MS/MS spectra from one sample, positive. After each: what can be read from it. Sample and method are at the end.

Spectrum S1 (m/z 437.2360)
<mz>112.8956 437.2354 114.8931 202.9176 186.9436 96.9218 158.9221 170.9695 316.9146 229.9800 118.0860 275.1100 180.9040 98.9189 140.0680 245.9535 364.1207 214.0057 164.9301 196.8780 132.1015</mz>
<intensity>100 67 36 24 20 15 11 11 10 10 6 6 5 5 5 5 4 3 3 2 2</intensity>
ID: Tentative composition C18H38NaO10+. Another ion of the same compound would help confirm this. Some main peaks are unassigned, so the spectrum may be mixed. RT = 0.2 min

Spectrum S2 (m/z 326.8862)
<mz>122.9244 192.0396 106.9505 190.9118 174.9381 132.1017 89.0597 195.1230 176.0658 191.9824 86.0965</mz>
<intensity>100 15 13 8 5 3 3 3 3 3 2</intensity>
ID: Reads as inorganic or metal-containing ion. RT = 0.3 min

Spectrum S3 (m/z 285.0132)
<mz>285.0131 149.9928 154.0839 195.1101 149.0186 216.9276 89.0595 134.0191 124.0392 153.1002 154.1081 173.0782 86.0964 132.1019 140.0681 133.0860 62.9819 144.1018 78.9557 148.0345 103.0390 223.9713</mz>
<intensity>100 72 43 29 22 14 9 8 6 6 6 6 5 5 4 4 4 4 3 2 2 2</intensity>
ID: Unknown. RT = 0.3 min

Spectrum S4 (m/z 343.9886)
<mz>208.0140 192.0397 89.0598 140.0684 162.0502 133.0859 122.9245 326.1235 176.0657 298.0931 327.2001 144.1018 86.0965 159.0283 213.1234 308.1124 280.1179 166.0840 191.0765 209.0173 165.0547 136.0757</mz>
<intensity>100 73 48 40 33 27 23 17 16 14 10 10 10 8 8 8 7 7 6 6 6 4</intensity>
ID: Fragments with one fitting formula: 89.0598 C4H9O2+, 86.0965 C5H12N+. Commonly read as 89.0598 (polyethylene glycol unit), though other structures fit. RT = 0.3 min

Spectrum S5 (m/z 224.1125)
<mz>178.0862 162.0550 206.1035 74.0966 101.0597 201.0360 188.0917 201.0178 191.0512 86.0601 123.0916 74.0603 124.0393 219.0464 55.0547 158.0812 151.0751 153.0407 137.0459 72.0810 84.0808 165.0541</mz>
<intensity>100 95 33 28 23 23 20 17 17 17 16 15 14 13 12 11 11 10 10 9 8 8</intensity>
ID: Losses from the precursor: H2O to 206.1035, 2 H2O to 188.0917. The ion is C8H18NO6+. This scan alone may not settle the call. RT = 0.4 min

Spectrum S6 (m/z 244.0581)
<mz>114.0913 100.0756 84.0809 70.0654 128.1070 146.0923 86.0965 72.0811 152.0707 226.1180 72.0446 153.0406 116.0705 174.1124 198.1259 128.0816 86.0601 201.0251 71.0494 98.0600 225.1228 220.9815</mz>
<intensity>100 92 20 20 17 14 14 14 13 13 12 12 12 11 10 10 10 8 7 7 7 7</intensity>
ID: Fragments with one fitting formula: 152.0707 C8H10NO2+, 128.0816 C5H10N3O+, 116.0705 C5H10NO2+, 86.0965 C5H12N+, 84.0809 C5H10N+, 72.0811 C4H10N+, 72.0446 C3H6NO+, 70.0654 C4H8N+. Commonly read as 84.0809 (lysine or pipecolate immonium), 70.0654 (proline immonium), though other structures fit. Ranked ion formulas (unconfirmed): C6H15NO7P+ 0.13. RT = 0.4 min

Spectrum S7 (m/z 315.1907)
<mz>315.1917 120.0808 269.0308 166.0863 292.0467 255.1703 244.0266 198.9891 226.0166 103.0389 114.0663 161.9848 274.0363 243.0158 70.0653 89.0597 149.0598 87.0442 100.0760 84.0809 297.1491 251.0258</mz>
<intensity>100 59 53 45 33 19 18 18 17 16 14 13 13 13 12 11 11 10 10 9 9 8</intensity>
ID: Losses from the precursor: C2H4O2 to 255.1703. Tentative composition C15H27N2O5+. This scan alone may not settle the call. RT = 0.5 min.
Ranked candidates for C15H26N2O5 [M+H]+: CC(C)C(NC(=O)OC(C)(C)C)C(=O)N1CCCC1C(=O)O, p=0.24 | none of these, p=0.76

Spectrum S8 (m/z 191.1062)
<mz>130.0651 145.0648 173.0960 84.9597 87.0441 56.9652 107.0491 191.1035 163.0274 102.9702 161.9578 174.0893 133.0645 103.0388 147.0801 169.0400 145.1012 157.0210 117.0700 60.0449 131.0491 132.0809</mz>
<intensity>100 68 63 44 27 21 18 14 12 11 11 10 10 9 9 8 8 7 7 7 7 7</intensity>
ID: Losses from the precursor: H2O to 173.0960, C2H6O to 145.0648. The ion is C12H15O2+. Some main peaks are unassigned, so the spectrum may be mixed. RT = 1.5 min

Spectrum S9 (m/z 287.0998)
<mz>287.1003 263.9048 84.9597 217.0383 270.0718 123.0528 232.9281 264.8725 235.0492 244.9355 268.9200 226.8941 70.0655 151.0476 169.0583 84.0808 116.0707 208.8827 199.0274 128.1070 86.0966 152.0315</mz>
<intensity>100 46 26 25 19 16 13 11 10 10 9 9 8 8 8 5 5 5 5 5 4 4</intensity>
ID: Tentative composition C13H16N2NaO4+. RT = 1.5 min

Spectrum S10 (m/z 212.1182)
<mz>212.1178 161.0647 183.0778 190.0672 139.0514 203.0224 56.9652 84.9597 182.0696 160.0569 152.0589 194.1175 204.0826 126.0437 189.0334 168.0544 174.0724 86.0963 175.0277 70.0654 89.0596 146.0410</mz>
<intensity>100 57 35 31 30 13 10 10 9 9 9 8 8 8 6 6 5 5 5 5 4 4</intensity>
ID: Fragments with one fitting formula: 86.0963 C5H12N+. RT = 2.3 min

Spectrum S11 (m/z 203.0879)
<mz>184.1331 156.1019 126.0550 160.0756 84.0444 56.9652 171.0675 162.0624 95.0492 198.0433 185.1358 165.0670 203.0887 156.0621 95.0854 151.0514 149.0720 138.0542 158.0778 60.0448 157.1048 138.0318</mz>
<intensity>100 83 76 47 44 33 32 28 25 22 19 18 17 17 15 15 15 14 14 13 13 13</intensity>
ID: Tentative composition C7H16NaO5+. The call may need more than this one scan. Some main peaks are unassigned, so the spectrum may be mixed. RT = 2.7 min

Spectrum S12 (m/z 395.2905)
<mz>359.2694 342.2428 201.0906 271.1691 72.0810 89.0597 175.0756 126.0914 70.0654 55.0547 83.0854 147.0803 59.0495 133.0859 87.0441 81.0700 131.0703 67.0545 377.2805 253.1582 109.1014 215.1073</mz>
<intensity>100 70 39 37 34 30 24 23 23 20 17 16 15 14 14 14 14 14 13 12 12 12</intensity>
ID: Losses from the precursor: H2O to 377.2805, 2 H2O to 359.2694. C22H39N2O4+; most likely C22H38N2O4 as [M+H]+. No structure assigned. RT = 3.9 min

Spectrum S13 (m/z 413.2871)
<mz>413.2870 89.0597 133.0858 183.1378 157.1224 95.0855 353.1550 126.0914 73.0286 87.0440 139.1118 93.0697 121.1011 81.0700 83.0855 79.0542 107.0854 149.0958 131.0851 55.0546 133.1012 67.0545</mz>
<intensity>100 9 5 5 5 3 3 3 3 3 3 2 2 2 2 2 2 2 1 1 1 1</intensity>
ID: Fragments with one fitting formula: 157.1224 C9H17O2+, 139.1118 C9H15O+, 126.0914 C7H12NO+, 95.0855 C7H11+, 93.0697 C7H9+, 89.0597 C4H9O2+, 87.0440 C4H7O2+, 73.0286 C3H5O2+. Commonly read as 89.0597 (polyethylene glycol unit), though other structures fit. RT = 4.0 min

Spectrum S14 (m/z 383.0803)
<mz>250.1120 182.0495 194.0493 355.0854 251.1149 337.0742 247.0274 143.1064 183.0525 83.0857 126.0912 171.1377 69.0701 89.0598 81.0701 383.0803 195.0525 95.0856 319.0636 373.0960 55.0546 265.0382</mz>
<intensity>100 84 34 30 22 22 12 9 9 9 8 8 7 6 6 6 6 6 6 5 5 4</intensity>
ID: Losses from the precursor: CO to 355.0854, CH2O2 to 337.0742. Fragments with one fitting formula: 95.0856 C7H11+, 89.0598 C4H9O2+, 83.0857 C6H11+, 81.0701 C6H9+, 69.0701 C5H9+. Ranked ion formulas (unconfirmed): C17H20ClN2O4S+ 0.15. RT = 4.2 min

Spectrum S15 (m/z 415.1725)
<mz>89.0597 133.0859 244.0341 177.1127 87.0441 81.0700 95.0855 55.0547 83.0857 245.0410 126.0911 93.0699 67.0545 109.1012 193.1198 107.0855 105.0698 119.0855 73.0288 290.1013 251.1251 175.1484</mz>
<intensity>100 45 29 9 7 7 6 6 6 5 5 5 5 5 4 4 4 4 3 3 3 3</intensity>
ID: C21H28NaO7+; most likely C21H28O7 as [M+Na]+. No structure assigned. This scan alone may not settle the call. RT = 4.2 min.
Ranked candidates for C21H28O7 [M+Na]+: CC(=CCOc1c(CCC(=O)O)c(O)cc2occc12)CCC(O)C(C)(C)O, p=0.11 | COc1cc2ccc(=O)oc2c(OC)c1OCC=C(C)CCC(O)C(C)(C)O (in silico), p=0.10 | Altissimacoumarin C, COc1cc2ccc(=O)oc2c(OC)c1OCC(O)C(C)(O)CCC=C(C)C, p=0.04 | none of these, p=0.75

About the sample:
Organism: Homo sapiens
MS platform: Q Exactive
Study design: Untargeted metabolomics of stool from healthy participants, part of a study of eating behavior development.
Extract: ethanol-water (9:1)
Method: C18 RP-UHPLC, Q Exactive, positive mode
Material: stool
Clinical group: healthy
Dataset: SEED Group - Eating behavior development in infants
